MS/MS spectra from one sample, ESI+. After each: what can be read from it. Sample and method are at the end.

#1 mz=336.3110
81.070=0.19 "C6H9+"
83.086=0.13 "C6H11+"
85.101=0.38 "C6H13+"
87.081=0.06 "C5H11O+"
89.060=1.00
91.054=0.03
93.070=0.05 "C7H9+"
95.086=0.21 "C7H11+"
97.101=0.12 "C7H13+"
99.117=0.05 "C7H15+"
103.075=0.07 "C5H11O2+"
107.070=0.06 "C4H11O3+"
107.086=0.05 "C8H11+"
109.101=0.17 "C8H13+"
111.117=0.06 "C8H15+"
119.086=0.05 "C9H11+"
121.101=0.09 "C9H13+"
123.117=0.08 "C9H15+"
133.086=0.31
133.101=0.06 "C10H13+"
135.117=0.06 "C10H15+"
147.117=0.04
149.132=0.04
151.096=0.71 "C6H15O4+ (C12H27N lost)"
161.133=0.05 "C12H17+ (C6H25NO4 lost)"
243.232=0.07 "C15H31O2+ (C3H11NO2 lost)"
301.289=0.09
319.284=0.23 "C18H39O4+ (NH3 lost)"
What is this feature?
[M+NH4]+ of C18H38O4; probably Triethylene Glycol Monododecyl Ether, CCCCCCCCCCCCOCCOCCOCCO or a near isomer. Class: Organooxygen compounds. RT = 658 s.
Possible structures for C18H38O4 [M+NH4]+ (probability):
Triethylene Glycol Monododecyl Ether, CCCCCCCCCCCCOCCOCCOCCO: 78%
2-[2-[2-(3-methylundecoxy)ethoxy]ethoxy]ethanol, CCCCCCCCC(C)CCOCCOCCOCCO: 3%
none of these: 19%

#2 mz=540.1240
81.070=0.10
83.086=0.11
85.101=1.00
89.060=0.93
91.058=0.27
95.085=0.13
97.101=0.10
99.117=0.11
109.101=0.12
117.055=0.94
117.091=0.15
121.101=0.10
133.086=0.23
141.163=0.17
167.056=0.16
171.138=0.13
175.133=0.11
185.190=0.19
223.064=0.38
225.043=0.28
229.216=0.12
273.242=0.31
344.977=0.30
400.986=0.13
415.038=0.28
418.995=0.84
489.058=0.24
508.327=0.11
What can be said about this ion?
Low-mass fragments fit 171.138 C10H19O2+, 141.163 C10H21+, 133.086 C6H13O3+, 121.101 C9H13+, 117.091 C6H13O2+, 117.055 C5H9O3+, 109.101 C8H13+, 99.117 C7H15+, 97.101 C7H13+, 95.085 C7H11+, 89.060 C4H9O2+, 85.101 C6H13+, 83.086 C6H11+, 81.070 C6H9+. Commonly read as 133.086 (polyethylene glycol unit), 89.060 (polyethylene glycol unit), though other structures fit. No confident formula. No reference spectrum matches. RT = 666 s

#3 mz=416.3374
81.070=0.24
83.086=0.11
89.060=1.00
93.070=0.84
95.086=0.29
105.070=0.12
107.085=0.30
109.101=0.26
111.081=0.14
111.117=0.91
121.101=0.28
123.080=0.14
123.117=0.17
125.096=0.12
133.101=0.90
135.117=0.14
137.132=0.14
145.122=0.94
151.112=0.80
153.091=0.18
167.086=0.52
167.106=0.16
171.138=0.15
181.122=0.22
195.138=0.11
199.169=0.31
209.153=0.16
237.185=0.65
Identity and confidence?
Candidate ion formulas, none certain: C23H46NO5+ (score 0.87, explains 91%). Assuming C23H46NO5+: peaks explained: 209.153 C13H21O2+, 199.169 C12H23O2+, 195.138 C12H19O2+, 181.122 C11H17O2+, 171.138 C10H19O2+, 167.106 C10H15O2+, 167.086 C13H11+, 153.091 C9H13O2+, 151.112 C10H15O+, 145.122 C8H17O2+, 137.132 C10H17+, 135.117 C10H15+, 133.101 C10H13+, 125.096 C8H13O+, 123.117 C9H15+, 123.080 C8H11O+, 121.101 C9H13+, 111.117 C8H15+, 111.081 C7H11O+, 109.101 C8H13+, 107.085 C8H11+, 105.070 C8H9+, 95.086 C7H11+, 93.070 C7H9+, 83.086 C6H11+, 81.070 C6H9+. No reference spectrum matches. RT = 664 s

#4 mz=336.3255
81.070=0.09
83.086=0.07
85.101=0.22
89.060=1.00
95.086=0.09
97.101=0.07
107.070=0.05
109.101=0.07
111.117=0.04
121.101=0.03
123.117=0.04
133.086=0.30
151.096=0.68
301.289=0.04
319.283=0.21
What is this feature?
Ion formula probably C22H42NO+. A better scan would help confirm this. Some main peaks are unassigned, so the spectrum may be mixed. RT = 657 s

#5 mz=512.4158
85.101=0.18 "C6H13+"
87.044=0.04
89.060=1.00 "C4H9O2+"
97.101=0.03
111.117=0.03
117.091=0.05 "C6H13O2+"
133.086=0.52 "C6H13O3+"
177.112=0.16 "C8H17O4+"
257.248=0.06 "C16H33O2+"
301.274=0.04
327.201=0.07 "C14H31O8+ (C12H27N lost)"
495.389=0.11 "C26H55O8+ (NH3 lost)"
Identity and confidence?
[M+NH4]+ of C26H54O8; a weak lead is Dodecylheptaglycol, CCCCCCCCCCCCOCCOCCOCCOCCOCCOCCOCCO or something close to it. RT = 652 s.
Possible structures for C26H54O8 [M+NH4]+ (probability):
Dodecylheptaglycol, CCCCCCCCCCCCOCCOCCOCCOCCOCCOCCOCCO: 56%
none of these: 44%

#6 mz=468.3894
81.070=0.06 "C6H9+"
83.086=0.04
85.101=0.17 "C6H13+"
89.060=1.00
93.070=0.04 "C7H9+"
95.086=0.05 "C7H11+"
97.101=0.04 "C7H13+"
107.086=0.07 "C8H11+"
109.101=0.06 "C8H13+"
111.117=0.05 "C8H15+"
117.091=0.04 "C6H13O2+"
119.086=0.03
121.101=0.05 "C9H13+"
133.086=0.51
149.096=0.04 "C10H13O+"
151.112=0.03
167.106=0.04 "C10H15O2+"
177.112=0.17
195.122=0.03
257.248=0.07 "C16H33O2+"
283.175=0.17 "C12H27O7+ (C12H27N lost)"
301.276=0.03
451.363=0.20 "C24H51O7+ (NH3 lost)"
What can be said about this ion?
Ion C24H54NO7+, likely [M+NH4]+ of C24H50O7; structure open. Class: Organooxygen compounds. RT = 656 s.
Possible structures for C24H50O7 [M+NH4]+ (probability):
Hexaethylene glycol monododecyl ether, CCCCCCCCCCCCOCCOCCOCCOCCOCCOCCO: 32%
CCCCCCCCCCC(C)OCCOCCOCCOCCOCCOCCO (in silico): 5%
none of these: 63%

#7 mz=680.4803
86.096=0.06
199.180=0.05
227.176=0.07
228.178=0.04
327.078=0.16 "C18H16O4P+"
341.263=0.03
383.141=0.31 "C22H24O4P+"
439.203=0.55 "C26H32O4P+"
454.346=0.04
495.266=1.00 "C30H40O4P+ (C12H27N lost)"
551.328=0.51 "C34H48O4P+ (C8H19N lost)"
607.391=0.49 "C38H56O4P+ (C4H11N lost)"
663.454=0.27 "C42H64O4P+ (NH3 lost)"
Annotation?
Likely Tris(2,4-di-tert-butylphenyl)phosphate, CC(C)(C)c1ccc(OP(=O)(Oc2ccc(C(C)(C)C)cc2C(C)(C)C)Oc2ccc(C(C)(C)C)cc2C(C)(C)C)c(C(C)(C)C)c1 (C42H63O4P, [M+NH4]+). RT = 660 s.
Possible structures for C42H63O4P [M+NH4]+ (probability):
Tris(2,4-di-tert-butylphenyl)phosphate, CC(C)(C)c1ccc(OP(=O)(Oc2ccc(C(C)(C)C)cc2C(C)(C)C)Oc2ccc(C(C)(C)C)cc2C(C)(C)C)c(C(C)(C)C)c1: 83%
none of these: 17%

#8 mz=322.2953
81.070=0.06 "C6H9+"
83.086=0.06 "C6H11+"
85.101=0.13 "C6H13+"
87.044=0.23 "C4H7O2+"
89.060=0.20
95.086=0.03
101.096=0.05 "C6H13O+"
103.075=1.00 "C5H11O2+"
114.961=0.03
131.106=0.08 "C7H15O2+ (C10H25NO2 lost)"
161.116=0.03
198.903=0.03
299.062=0.10
Best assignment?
Ion C17H40NO4+, likely [M+NH4]+ of C17H36O4; structure open. RT = 667 s

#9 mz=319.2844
83.086=0.05 "C6H11+"
85.101=1.00 "C6H13+"
87.080=0.24 "C5H11O+"
99.117=0.07 "C7H15+"
103.075=0.28 "C5H11O2+"
141.164=0.07 "C10H21+ (C8H18O4 lost)"
185.190=0.05 "C12H25O+ (C6H14O3 lost)"
243.232=0.05 "C15H31O2+ (C3H8O2 lost)"
What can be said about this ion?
[M+H]+ of C18H38O4; a weak lead is Triethylene Glycol Monododecyl Ether, CCCCCCCCCCCCOCCOCCOCCO or something close to it. Class: Organooxygen compounds. RT = 653 s

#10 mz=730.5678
81.070=0.04
99.081=0.06 "C6H11O+"
101.096=0.13 "C6H13O+"
107.085=0.05 "C8H11+"
115.075=0.05 "C6H11O2+"
115.112=0.47 "C7H15O+"
117.091=0.37 "C6H13O2+"
121.101=0.04
147.117=0.04 "C11H15+"
149.097=0.04 "C10H13O+"
173.154=1.00 "C10H21O2+"
175.133=0.10 "C9H19O3+"
231.197=0.06
233.175=0.07 "C12H25O4+"
235.997=0.04
308.904=0.04
372.400=0.04
392.758=0.04
393.899=0.05
Identity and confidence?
Ion C37H80NO12+, likely [M+NH4]+ of C37H76O12; structure open. Class: Organooxygen compounds. RT = 668 s.
Possible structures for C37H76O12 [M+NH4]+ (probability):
CCCCOCC(C)OCC(C)OCC(C)OCC(C)OCC(C)OCC(C)OCC(C)OCC(C)OCC(C)OCC(C)OCC(C)O: 38%
CCCCOC(C)COC(C)COC(C)COC(C)COC(C)COC(C)COC(C)COC(C)COC(C)COC(C)COC(C)CO: 13%
CCCCOCCCOCCCOCCCOCCCOCCCOCCCOCCCOCCCOCCCOCCCOCCCO: 3%
none of these: 46%

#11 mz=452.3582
81.070=0.06 "C6H9+"
83.086=0.05 "C6H11+"
85.101=0.24 "C6H13+"
87.044=0.06 "C4H7O2+"
89.060=0.56 "C4H9O2+"
95.085=0.07 "C7H11+"
97.101=0.07 "C7H13+"
99.117=0.06 "C7H15+"
104.071=0.07
107.085=0.05 "C8H11+"
109.101=0.05 "C8H13+"
111.117=0.11 "C8H15+"
115.112=0.21 "C7H15O+"
117.055=0.35 "C5H9O3+"
133.086=0.35 "C6H13O3+"
133.101=0.05 "C10H13+"
144.138=0.05
151.097=0.05 "C6H15O4+"
159.138=0.09 "C9H19O2+"
171.138=1.00 "C10H19O2+"
173.154=0.09 "C10H21O2+"
177.113=0.08 "C8H17O4+"
195.122=0.05 "C8H19O5+"
230.175=0.09 "C12H24NO3+"
239.149=0.16 "C10H23O6+"
267.144=0.05 "C11H23O7+ (C12H27N lost)"
407.336=0.08 "C22H47O6+ (CH3NO lost)"
421.352=0.08
What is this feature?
Ion C23H50NO7+, likely [M+NH4]+ of C23H46O7; structure open. RT = 668 s

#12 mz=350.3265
75.044=0.09 "C3H7O2+"
81.070=0.14 "C6H9+"
83.086=0.05 "C6H11+"
85.101=0.65 "C6H13+"
87.044=0.29 "C4H7O2+"
89.060=0.77
93.070=0.14 "C7H9+"
98.096=0.35
99.117=0.06 "C7H15+"
103.075=0.05 "C5H11O2+"
107.070=0.04 "C4H11O3+"
107.085=0.20 "C8H11+"
109.101=0.05 "C8H13+"
111.117=0.11 "C8H15+"
113.132=0.04 "C8H17+"
115.075=0.06 "C6H11O2+"
131.070=0.07 "C6H11O3+"
133.086=0.26
133.101=0.11 "C10H13+"
143.107=0.04 "C8H15O2+"
147.101=0.05 "C7H15O3+"
151.096=1.00 "C6H15O4+ (C13H29N lost)"
151.111=0.18 "C10H15O+ (C9H29NO3 lost)"
168.138=0.13 "C10H18NO+ (C9H26O3 lost)"
200.201=0.21
243.233=0.05
280.264=0.05 "C18H34NO+ (CH10O3 lost)"
333.300=0.22 "C19H41O4+ (NH3 lost)"
What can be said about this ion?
Composition C19H44NO4+; not identified further. Class: Organooxygen compounds. A better scan would help confirm this. RT = 654 s

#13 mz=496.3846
83.086=0.03
85.101=0.22 "C6H13+"
87.044=0.05 "C4H7O2+"
89.060=0.60 "C4H9O2+"
95.086=0.03
97.101=0.04 "C7H13+"
103.075=0.04
109.101=0.03
111.117=0.04 "C8H15+"
117.055=1.00 "C5H9O3+"
117.091=0.04 "C6H13O2+"
131.107=0.07 "C7H15O2+"
133.086=0.10 "C6H13O3+"
161.081=0.11 "C7H13O4+"
177.112=0.04 "C8H17O4+"
229.216=0.07 "C14H29O2+"
257.248=0.04
287.258=0.06 "C17H35O3+"
311.170=0.06 "C13H27O8+ (C12H27N lost)"
496.388=0.06 "C25H54NO8+ (precursor)"
Which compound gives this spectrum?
[M+NH4]+ of C25H50O8; probably CCCCCCCCCCCCOCCOCCOCCOCCOCCOCC(=O)OC or a near isomer. Class: Carboxylic acids and derivatives. RT = 669 s.
Possible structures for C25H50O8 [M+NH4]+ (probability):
CCCCCCCCCCCCOCCOCCOCCOCCOCCOCC(=O)OC: 72%
none of these: 28%

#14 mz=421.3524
81.070=0.11 "C6H9+"
83.086=0.15 "C6H11+"
85.101=0.50 "C6H13+"
87.044=0.08 "C4H7O2+"
87.080=0.08 "C5H11O+"
89.060=0.93
91.054=0.05 "C7H7+"
93.070=0.07 "C7H9+"
95.049=0.07 "C6H7O+"
95.085=0.11 "C7H11+"
97.101=0.07 "C7H13+"
103.075=0.14 "C5H11O2+"
105.070=0.06 "C8H9+"
107.085=0.11 "C8H11+"
109.101=0.07 "C8H13+"
111.117=0.06 "C8H15+"
119.086=0.09 "C9H11+"
121.101=0.08 "C9H13+"
131.106=0.13 "C7H15O2+"
133.086=0.08
133.101=0.07 "C10H13+"
159.117=0.07 "C12H15+"
163.148=0.07 "C12H19+"
173.133=0.06 "C13H17+"
239.148=0.06 "C10H23O6+ (C13H26 lost)"
259.170=0.11
285.206=0.40
286.209=1.00
Best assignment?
Composition C23H49O6+; not identified further. This ion alone may not settle the call. RT = 662 s

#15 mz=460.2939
81.070=0.04
83.086=0.03
85.101=0.15 "C6H13+"
89.060=0.90 "C4H9O2+"
95.085=0.06 "C7H11+"
97.101=0.04
107.070=0.06 "C4H11O3+"
107.085=0.05 "C8H11+"
109.101=0.06 "C8H13+"
111.117=0.05 "C8H15+"
119.086=0.03
121.101=0.04 "C9H13+"
123.080=0.03
133.086=0.42 "C6H13O3+"
135.117=0.03
149.096=0.03
151.097=0.06 "C6H15O4+"
167.106=0.04
171.138=0.04
177.112=0.11 "C8H17O4+"
195.123=0.37 "C8H19O5+"
257.248=0.05 "C16H33O2+"
363.311=1.00 "C20H43O5+ (H3NO3S lost)"
Best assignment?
[M+NH4]+ of C20H42O8S; probably CCCCCCCCCCCCOCCOCCOCCOCCOS(=O)(=O)O or a near isomer. Class: Organic sulfuric acids and derivatives. RT = 660 s.
Possible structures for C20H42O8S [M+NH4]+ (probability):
CCCCCCCCCCCCOCCOCCOCCOCCOS(=O)(=O)O: 74%
none of these: 26%

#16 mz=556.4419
85.101=0.18 "C6H13+"
87.044=0.05 "C4H7O2+"
89.060=1.00 "C4H9O2+"
97.101=0.04
111.117=0.03
117.091=0.06 "C6H13O2+"
133.086=0.52 "C6H13O3+"
177.112=0.17 "C8H17O4+"
257.248=0.07 "C16H33O2+"
301.274=0.04
371.228=0.05 "C16H35O9+ (C12H27N lost)"
539.415=0.08 "C28H59O9+ (NH3 lost)"
Identity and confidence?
[M+NH4]+ of C28H58O9; a weak lead is Octaethylene glycol monododecyl ether, CCCCCCCCCCCCOCCOCCOCCOCCOCCOCCOCCOCCO or something close to it. Class: Organooxygen compounds. RT = 653 s.
Possible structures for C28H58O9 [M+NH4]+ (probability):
Octaethylene glycol monododecyl ether, CCCCCCCCCCCCOCCOCCOCCOCCOCCOCCOCCOCCO: 58%
none of these: 42%

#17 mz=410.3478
83.086=0.11 "C6H11+"
85.101=0.76 "C6H13+"
87.044=0.16 "C4H7O2+"
87.081=0.11 "C5H11O+"
89.060=0.76
95.086=0.11 "C7H11+"
97.101=0.06 "C7H13+"
99.117=0.06 "C7H15+"
101.060=0.11 "C5H9O2+"
103.075=1.00 "C5H11O2+"
109.101=0.10 "C8H13+"
111.117=0.10 "C8H15+"
117.091=0.18 "C6H13O2+"
119.086=0.06 "C9H11+"
121.101=0.06 "C9H13+"
131.107=0.17 "C7H15O2+"
133.101=0.07 "C10H13+"
135.116=0.06 "C10H15+"
141.164=0.10 "C10H21+"
147.102=0.16 "C7H15O3+"
171.138=0.21 "C10H19O2+"
175.112=0.06 "C12H15O+"
177.127=0.12 "C12H17O+"
185.190=0.08 "C12H25O+"
229.216=0.14
243.232=0.11
287.258=0.23
347.296=0.09
What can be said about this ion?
Ion C21H48NO6+, likely [M+NH4]+ of C21H44O6; structure open. A better scan would help confirm this. RT = 665 s

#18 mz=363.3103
83.086=0.03
85.101=0.20 "C6H13+"
89.060=1.00
95.085=0.03
97.101=0.04
107.070=0.06 "C4H11O3+"
109.101=0.03
111.117=0.05 "C8H15+"
133.086=0.36
151.097=0.06 "C6H15O4+"
177.112=0.07
195.123=0.18 "C8H19O5+ (C12H24 lost)"
251.047=0.41
363.314=0.05 "C20H43O5+ (precursor)"
Which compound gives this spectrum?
[M+H]+ of C20H42O5; a weak lead is 3,6,9,12-Tetraoxatetracosan-1-ol, CCCCCCCCCCCCOCCOCCOCCOCCO or something close to it. Class: Organooxygen compounds. RT = 657 s.
Possible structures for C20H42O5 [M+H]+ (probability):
3,6,9,12-Tetraoxatetracosan-1-ol, CCCCCCCCCCCCOCCOCCOCCOCCO: 67%
2-[2-[2-[2-(3-methylundecoxy)ethoxy]ethoxy]ethoxy]ethanol, CCCCCCCCC(C)CCOCCOCCOCCOCCO: 4%
none of these: 29%

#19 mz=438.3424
83.086=0.05 "C6H11+"
85.101=0.55 "C6H13+"
87.044=0.05 "C4H7O2+"
87.080=0.09 "C5H11O+"
89.060=1.00 "C4H9O2+"
97.101=0.03
99.117=0.06 "C7H15+"
103.075=0.04 "C5H11O2+"
117.055=0.30 "C5H9O3+"
117.091=0.03
131.070=0.04
131.107=0.07 "C7H15O2+"
133.086=0.48 "C6H13O3+"
141.164=0.05 "C10H21+"
151.097=0.04 "C6H15O4+"
161.081=0.04 "C7H13O4+"
177.112=0.10 "C8H17O4+"
185.190=0.05 "C12H25O+"
195.123=0.03
229.216=0.05 "C14H29O2+"
239.149=0.32 "C10H23O6+ (C12H25NO lost)"
243.232=0.08 "C15H31O2+ (C7H17NO5 lost)"
421.353=0.19
Identity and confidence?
Ion formula probably C22H48NO7+. RT = 656 s

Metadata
Source given for the study: environmental samples
Acquired on: Q Exactive
Preparation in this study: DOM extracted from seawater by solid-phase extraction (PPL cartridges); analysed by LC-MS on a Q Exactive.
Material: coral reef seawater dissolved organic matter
Setting: coral reef
Method: Q Exactive LC-MS
Extract: solid-phase extraction (PPL)
Dataset: DOM - Curacao Coral Reef
